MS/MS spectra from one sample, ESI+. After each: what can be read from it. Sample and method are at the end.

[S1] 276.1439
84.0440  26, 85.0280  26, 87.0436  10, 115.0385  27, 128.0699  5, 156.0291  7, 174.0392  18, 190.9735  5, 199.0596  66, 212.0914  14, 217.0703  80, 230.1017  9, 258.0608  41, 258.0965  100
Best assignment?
Tentative composition C12H22NO6+. Confidence 0.58. Retention time: 62 s.
Assigned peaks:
  230.1017 C10H16NO5+ (loss of C2H6O)
  217.0703 C9H13O6+ (loss of C3H9N)
  212.0914 C10H14NO4+ (loss of C2H8O2)
  199.0596 C9H11O5+ (loss of C3H11NO)
  174.0392 C6H8NO5+
  128.0699 C6H10NO2+
  115.0385 C5H7O3+
  87.0436 C4H7O2+
  85.0280 C4H5O2+
  84.0440 C4H6NO+

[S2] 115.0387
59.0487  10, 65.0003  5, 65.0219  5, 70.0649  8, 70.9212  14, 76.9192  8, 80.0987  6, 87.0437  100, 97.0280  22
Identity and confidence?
Ion C5H7O3+, likely [M+H]+ of C5H6O3; structure open. Confidence 0.85. Retention time: 97 s.
Assigned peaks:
  97.0280 C5H5O2+ (loss of H2O)
  87.0437 C4H7O2+ (loss of CO)
  59.0487 C3H7O+ (loss of C2O2)

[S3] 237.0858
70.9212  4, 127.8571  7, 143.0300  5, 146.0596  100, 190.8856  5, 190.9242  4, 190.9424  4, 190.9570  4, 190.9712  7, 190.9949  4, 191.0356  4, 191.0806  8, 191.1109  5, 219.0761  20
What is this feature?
The ion is C11H13N2O4+. This scan alone may not settle the call. Confidence 0.91. Retention time: 84 s.
Candidates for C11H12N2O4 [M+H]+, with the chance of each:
  13% Formylkynurenine, NC(CC(=O)c1ccccc1NC=O)C(=O)O
  3% 3-(3-hydroxy-2-oxo-2,3-dihydro-1H-indol-3-yl)-alanine, NC(CC1(O)C(=O)Nc2ccccc21)C(=O)O
  84% other
Assigned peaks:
  219.0761 C11H11N2O3+ (loss of H2O)
  191.0806 C10H11N2O2+ (loss of CH2O2)
  146.0596 C9H8NO+ (loss of C2H5NO3)

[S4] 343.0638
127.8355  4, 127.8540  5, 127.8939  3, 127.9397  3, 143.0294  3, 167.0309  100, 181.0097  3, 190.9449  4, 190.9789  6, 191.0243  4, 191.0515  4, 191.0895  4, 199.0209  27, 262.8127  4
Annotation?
Tentative composition C12H16NaO10+. Another ion of the same compound would help confirm this. Confidence 0.77. Retention time: 65 s.
Assigned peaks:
  199.0209 C6H8NaO6+
  191.0515 C5H12NaO6+
  190.9789 C3H4NaO8+
  167.0309 C6H8NaO4+

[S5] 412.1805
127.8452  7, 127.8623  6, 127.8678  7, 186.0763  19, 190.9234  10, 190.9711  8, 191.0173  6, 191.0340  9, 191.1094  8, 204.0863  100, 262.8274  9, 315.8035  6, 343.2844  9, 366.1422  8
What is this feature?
Ion C16H30NO11+, likely [M+H]+ of C16H29NO11; structure open. Likely class: Organooxygen compounds. Confidence 0.77. Retention time: 115 s.
Assigned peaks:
  204.0863 C8H14NO5+
  191.0340 C10H7O4+
  191.0173 C6H7O7+
  186.0763 C8H12NO4+

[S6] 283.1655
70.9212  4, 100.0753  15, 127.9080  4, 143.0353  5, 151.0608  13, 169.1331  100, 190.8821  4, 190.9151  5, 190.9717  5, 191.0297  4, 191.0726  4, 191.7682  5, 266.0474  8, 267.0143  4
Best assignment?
No confident match or formula. Retention time: 117 s.

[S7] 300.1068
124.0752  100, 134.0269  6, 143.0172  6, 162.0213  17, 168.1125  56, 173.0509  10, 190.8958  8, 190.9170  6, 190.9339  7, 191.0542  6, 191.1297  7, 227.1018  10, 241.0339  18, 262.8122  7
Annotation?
Tentative composition C13H18NO7+. This scan alone may not settle the call. Confidence 0.76. Retention time: 80 s.
Assigned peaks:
  241.0339 C10H9O7+ (loss of C3H9N)
  191.0542 C7H11O6+
  124.0752 C7H10NO+

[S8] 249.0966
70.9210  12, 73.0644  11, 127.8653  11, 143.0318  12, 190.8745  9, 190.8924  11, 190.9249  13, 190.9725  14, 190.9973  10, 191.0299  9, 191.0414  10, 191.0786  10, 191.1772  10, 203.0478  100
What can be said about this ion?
Precursor loses C6H8O6 to 73.0644. Retention time: 96 s.

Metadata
Organism or sample type: Homo sapiens
Instrument: LTQ Orbitrap
Study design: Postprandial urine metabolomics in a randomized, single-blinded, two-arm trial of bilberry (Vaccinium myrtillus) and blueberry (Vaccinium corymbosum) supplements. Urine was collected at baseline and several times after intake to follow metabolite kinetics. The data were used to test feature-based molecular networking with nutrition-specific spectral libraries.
Sample metadata: material: urine; time: 60 min; method: positive ionization, DDA, LTQ Orbitrap; treatment: bilberry (Vaccinium myrtillus) supplement
Project: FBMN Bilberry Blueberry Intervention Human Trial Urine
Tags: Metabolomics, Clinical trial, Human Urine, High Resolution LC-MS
